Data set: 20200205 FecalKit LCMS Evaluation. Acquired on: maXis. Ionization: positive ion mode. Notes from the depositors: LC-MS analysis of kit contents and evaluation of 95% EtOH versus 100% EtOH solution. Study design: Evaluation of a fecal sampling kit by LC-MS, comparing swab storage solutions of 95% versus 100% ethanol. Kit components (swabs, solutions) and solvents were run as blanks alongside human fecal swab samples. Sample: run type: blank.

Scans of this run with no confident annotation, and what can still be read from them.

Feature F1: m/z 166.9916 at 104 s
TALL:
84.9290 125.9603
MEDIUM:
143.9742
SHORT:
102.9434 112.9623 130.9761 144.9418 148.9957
Reads as inorganic or metal-containing ion.

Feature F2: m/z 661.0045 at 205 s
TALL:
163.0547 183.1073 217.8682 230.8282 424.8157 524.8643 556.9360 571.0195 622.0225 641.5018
Reads as inorganic or metal-containing ion.

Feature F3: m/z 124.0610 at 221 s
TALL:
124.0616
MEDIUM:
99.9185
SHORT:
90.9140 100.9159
Best ion formula, uncertain: C3H10NO4+.

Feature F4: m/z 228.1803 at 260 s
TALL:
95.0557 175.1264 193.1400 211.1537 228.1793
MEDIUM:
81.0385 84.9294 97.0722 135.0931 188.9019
Precursor loses NH3 to 211.1537.

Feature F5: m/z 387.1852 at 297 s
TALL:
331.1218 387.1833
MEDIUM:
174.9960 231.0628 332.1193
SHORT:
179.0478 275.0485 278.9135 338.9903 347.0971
Precursor loses C4H8 to 331.1218.

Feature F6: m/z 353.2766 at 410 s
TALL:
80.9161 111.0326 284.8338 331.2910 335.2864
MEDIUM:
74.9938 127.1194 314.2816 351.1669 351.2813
No confident match or formula.

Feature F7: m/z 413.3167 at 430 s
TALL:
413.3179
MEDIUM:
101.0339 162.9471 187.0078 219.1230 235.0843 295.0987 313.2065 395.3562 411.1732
Small ions: 101.0339 C3H5N2O2+.

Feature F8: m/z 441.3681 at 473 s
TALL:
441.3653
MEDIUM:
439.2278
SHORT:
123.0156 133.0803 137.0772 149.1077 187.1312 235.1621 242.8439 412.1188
Small ions: 149.1077 C9H13N2+.

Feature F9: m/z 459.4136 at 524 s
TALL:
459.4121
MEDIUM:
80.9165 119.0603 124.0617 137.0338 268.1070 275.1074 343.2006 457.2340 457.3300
Small ions: 119.0603 C7H7N2+.

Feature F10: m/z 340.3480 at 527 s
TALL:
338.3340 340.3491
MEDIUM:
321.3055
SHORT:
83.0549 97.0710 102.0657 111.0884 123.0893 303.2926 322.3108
Small ions: 102.0657 C3H8N3O+.

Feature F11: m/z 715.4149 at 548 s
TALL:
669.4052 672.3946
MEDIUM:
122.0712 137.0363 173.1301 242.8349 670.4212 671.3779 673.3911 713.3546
Precursor loses CH2O2 to 669.4052. Small ions: 122.0712 C6H8N3+.

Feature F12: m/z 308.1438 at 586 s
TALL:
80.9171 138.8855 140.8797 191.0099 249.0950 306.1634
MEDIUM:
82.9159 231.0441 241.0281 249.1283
Not annotated.

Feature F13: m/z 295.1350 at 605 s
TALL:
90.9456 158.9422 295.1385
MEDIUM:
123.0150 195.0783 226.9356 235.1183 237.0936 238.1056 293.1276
No confident match or formula.
